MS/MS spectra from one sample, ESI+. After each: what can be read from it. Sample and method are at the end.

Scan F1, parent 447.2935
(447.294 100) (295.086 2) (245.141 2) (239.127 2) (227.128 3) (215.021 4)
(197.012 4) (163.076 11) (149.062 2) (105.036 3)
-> No confident match or formula. Observed at 277 s.

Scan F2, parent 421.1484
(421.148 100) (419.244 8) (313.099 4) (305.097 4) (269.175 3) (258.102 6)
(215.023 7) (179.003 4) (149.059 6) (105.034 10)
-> Ion formula probably C19H26NaO9+. A better scan would help confirm this. Observed at 271 s.
Annotated peaks: 105.034 C7H5O+ | 305.097 C14H18NaO6+ | 421.148 precursor

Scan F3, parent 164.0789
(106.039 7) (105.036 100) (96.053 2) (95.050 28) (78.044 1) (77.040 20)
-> The ion is C10H11O2+. The selected precursor is its M+1 isotope peak. Observed at 272 s.

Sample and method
Sample origin: Homo sapiens
Acquired on: maXis
Preparation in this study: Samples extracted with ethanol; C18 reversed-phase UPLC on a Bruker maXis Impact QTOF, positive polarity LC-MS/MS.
Material: oral cavity swab
Clinical group: healthy late preterm infant
Method: C18 RP-UPLC maXis Impact positive mode
Keywords: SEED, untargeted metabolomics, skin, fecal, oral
